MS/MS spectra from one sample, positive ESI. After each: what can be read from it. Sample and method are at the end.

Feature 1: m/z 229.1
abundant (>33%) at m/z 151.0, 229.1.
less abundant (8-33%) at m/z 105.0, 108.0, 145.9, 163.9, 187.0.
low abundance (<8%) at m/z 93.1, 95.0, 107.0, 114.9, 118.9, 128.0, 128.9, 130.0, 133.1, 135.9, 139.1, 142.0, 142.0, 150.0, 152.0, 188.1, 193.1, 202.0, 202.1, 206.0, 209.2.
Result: Best ion formula, uncertain: C14H13O3+. Observed at 1.3 min.

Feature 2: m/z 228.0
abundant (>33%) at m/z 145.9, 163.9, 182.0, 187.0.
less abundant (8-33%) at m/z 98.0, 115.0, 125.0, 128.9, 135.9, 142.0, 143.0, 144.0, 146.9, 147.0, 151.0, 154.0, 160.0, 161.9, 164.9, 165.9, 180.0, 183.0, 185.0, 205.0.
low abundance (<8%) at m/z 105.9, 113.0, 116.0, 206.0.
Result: Reads as inorganic or metal-containing ion. Observed at 0.8 min.

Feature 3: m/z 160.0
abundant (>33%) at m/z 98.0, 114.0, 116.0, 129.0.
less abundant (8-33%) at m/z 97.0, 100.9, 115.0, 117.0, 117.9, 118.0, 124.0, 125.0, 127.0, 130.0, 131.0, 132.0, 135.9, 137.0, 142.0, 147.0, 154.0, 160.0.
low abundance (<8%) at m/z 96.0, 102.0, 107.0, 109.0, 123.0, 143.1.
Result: Reads as inorganic or metal-containing ion. Observed at 10.0 min.

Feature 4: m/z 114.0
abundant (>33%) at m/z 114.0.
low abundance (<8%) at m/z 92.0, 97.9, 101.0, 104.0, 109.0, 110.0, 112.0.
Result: Reads as inorganic or metal-containing ion. A better scan would help confirm this. Observed at 10.0 min.

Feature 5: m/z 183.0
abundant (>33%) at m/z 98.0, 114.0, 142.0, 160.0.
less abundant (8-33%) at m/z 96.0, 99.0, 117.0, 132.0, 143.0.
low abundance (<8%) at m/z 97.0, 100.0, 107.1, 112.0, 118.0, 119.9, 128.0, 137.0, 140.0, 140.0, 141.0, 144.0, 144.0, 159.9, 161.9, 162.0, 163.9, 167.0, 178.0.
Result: Reads as inorganic or metal-containing ion. Observed at 10.0 min.

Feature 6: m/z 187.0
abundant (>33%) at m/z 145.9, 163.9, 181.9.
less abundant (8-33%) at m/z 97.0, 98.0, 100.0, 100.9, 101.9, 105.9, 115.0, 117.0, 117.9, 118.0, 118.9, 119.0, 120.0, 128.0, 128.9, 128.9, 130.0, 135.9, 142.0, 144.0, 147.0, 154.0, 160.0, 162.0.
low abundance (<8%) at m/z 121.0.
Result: Reads as inorganic or metal-containing ion. Observed at 10.0 min.

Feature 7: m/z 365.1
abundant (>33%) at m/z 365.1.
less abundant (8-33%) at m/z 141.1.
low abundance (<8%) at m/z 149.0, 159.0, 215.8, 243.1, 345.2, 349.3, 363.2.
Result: Best ion formula, uncertain: C20H22NaO5+. A better scan would help confirm this. Observed at 9.1 min.

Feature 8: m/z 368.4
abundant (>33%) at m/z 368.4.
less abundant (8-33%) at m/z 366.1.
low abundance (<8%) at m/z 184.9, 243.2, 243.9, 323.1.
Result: Best ion formula, uncertain: C25H54N+. Observed at 9.5 min.

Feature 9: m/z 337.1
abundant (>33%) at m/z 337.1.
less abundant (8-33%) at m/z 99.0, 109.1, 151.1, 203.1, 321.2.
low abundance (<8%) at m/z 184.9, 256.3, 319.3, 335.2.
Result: Composition C18H18NaO5+; not identified further. This ion alone may not settle the call. Observed at 9.0 min.

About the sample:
Sample origin: Homo sapiens
Acquired on: maXis
Study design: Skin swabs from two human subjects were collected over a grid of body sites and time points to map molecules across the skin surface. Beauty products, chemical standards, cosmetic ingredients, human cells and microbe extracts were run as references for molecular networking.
Material: skin swab
Project: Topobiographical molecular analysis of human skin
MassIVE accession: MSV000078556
